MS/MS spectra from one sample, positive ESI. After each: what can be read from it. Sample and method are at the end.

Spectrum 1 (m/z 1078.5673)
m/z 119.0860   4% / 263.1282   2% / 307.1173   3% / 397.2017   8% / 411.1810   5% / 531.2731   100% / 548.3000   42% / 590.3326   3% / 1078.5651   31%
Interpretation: Tentative composition C66H80NO12+. This ion alone may not settle the call. Some main peaks are unassigned, so the spectrum may be mixed. Retention time: 2.1 min.

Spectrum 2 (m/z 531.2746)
m/z 119.0854   55% "C9H11+" / 133.0641   10% "C9H9O+" / 235.1477   3% "C18H19+" / 237.1669   1% / 243.1024   2% / 261.1120   1% / 263.1273   5% "C15H19O4+" / 307.1164   5% "C16H19O6+" / 397.1996   8% "C24H29O5+" / 411.1784   6% "C24H27O6+" / 531.2730   100% "C33H39O6+ (precursor)"
Interpretation: Tentative composition C33H39O6+. This ion alone may not settle the call. Confidence 0.80. Retention time: 2.1 min.

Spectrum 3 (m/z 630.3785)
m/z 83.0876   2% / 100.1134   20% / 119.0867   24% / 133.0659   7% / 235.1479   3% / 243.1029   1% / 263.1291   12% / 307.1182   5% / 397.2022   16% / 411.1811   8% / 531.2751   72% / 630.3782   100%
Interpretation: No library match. Ranked ion formulas (unconfirmed): C39H52NO6+ (score 0.24, explains 82%). Low-mass fragments fit 119.0867 C9H11+. Retention time: 2.1 min.

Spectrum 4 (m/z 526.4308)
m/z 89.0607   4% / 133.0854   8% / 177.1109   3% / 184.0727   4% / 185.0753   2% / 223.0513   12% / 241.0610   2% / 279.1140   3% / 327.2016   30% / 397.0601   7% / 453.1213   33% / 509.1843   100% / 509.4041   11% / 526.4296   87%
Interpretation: C27H60NO8+; most likely C27H56O8 as [M+NH4]+. No structure assigned. Retention time: 2.1 min.

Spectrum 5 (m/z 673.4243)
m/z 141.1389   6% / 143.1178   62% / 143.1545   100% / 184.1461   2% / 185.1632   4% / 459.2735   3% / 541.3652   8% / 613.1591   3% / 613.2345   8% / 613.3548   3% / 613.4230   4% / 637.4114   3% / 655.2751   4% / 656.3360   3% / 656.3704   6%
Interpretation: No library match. No confident formula. Low-mass fragments fit 143.1545 C8H19N2+, 141.1389 C8H17N2+. Retention time: 2.0 min.

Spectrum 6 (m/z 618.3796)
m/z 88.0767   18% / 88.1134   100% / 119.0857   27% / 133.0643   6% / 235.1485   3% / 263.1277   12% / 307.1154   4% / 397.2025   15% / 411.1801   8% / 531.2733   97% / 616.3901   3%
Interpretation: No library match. No confident formula. Low-mass fragments fit 119.0857 C9H11+, 88.0767 C4H10NO+. Retention time: 2.0 min.

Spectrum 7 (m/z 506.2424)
m/z 147.0199   10% "C5H8O3P+" / 175.0165   2% / 215.1414   2% / 223.0523   4% "C11H12O3P+" / 241.0601   2% / 271.2074   3% / 279.1141   6% / 321.0285   39% "C11H15O7P2+" / 335.1767   10% / 377.0912   100% "C15H23O7P2+" / 433.1548   91% "C19H31O7P2+ (loss of C4H11N)" / 489.2162   83% "C23H39O7P2+ (loss of NH3)" / 506.2427   23% "C23H42NO7P2+ (precursor)"
Interpretation: C23H42NO7P2+; most likely C23H38O7P2 as [M+NH4]+. No structure assigned. Confidence 0.81. Retention time: 2.1 min.
Possible structures for C23H38O7P2 [M+NH4]+ (probability): CC(C)(C)c1cc(C(C)(C)C)c(OP2OCC3(CO2)COP(=O)(O)OC3)c(C(C)(C)C)c1 (in silico): 0.18; something else: 0.82

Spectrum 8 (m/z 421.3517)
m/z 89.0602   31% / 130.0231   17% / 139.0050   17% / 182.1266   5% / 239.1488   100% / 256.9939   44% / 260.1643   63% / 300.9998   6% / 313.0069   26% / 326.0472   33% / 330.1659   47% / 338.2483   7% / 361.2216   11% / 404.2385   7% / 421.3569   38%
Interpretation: Tentative composition C23H49O6+. Retention time: 2.1 min.

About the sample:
Species: Homo sapiens
Clinical group: scleroderma with PAH
Material: plasma
Method: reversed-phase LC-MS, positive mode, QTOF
Treatment: peak exercise
Study: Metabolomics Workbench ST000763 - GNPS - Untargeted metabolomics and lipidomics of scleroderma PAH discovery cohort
